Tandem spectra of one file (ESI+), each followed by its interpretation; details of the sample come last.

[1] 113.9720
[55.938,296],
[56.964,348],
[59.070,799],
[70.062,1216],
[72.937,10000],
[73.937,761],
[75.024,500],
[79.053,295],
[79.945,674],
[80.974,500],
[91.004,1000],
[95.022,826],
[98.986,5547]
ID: Likely inorganic or metal-containing ion. Elutes at 723 s.

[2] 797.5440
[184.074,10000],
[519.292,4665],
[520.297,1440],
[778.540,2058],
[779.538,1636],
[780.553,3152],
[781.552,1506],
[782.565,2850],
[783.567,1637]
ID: Ion formula probably C41H79N2NaO9P+. This ion alone may not settle the call. Elutes at 475 s.

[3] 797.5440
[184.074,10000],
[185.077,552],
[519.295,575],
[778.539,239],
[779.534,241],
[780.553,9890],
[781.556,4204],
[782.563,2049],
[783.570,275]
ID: Ion formula probably C41H79N2NaO9P+. This ion alone may not settle the call. Elutes at 508 s.

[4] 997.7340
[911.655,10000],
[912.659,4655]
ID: Likely siloxane background ion. A better scan would help confirm this. Elutes at 691 s.

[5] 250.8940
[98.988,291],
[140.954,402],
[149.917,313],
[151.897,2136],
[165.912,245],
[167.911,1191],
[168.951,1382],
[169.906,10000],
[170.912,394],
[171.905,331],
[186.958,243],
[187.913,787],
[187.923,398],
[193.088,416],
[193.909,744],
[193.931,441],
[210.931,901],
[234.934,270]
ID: Likely inorganic or metal-containing ion. Elutes at 705 s.

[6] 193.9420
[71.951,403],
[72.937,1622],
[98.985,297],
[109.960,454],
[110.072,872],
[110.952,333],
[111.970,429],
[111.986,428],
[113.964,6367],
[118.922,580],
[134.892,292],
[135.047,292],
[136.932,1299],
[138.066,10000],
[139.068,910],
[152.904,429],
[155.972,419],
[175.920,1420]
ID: Likely inorganic or metal-containing ion. Elutes at 717 s.

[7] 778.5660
[184.074,10000] (C5H15NO4P+),
[185.077,609]
ID: Ion formula probably C45H81NO7P+. A better scan would help confirm this. Elutes at 555 s.

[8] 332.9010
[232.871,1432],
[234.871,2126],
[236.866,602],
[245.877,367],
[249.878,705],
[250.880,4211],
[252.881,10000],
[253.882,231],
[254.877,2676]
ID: Likely inorganic or metal-containing ion. Elutes at 699 s.

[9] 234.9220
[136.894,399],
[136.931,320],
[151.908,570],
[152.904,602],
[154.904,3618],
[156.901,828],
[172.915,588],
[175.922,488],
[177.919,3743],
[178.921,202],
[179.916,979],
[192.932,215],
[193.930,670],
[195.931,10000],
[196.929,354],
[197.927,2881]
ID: Likely inorganic or metal-containing ion. Elutes at 697 s.

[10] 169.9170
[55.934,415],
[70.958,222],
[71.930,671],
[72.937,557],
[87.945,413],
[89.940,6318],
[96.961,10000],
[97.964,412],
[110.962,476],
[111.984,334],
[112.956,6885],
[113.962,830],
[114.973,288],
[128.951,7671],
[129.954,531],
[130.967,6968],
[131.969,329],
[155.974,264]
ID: Likely inorganic or metal-containing ion. Elutes at 730 s.

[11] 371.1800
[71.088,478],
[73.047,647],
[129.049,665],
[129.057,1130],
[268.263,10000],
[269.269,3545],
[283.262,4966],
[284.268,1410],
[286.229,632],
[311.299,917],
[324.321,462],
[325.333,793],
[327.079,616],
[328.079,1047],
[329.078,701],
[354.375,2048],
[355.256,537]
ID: Likely siloxane background ion. A better scan would help confirm this. Elutes at 510 s.

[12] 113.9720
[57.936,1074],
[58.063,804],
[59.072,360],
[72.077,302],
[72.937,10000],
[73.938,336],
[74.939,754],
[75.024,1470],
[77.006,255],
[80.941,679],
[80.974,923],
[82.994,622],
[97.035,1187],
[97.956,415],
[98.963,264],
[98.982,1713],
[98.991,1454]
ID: Likely inorganic or metal-containing ion. Elutes at 755 s.

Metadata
Organism: Camellia sinensis
Material: green tea
Dataset: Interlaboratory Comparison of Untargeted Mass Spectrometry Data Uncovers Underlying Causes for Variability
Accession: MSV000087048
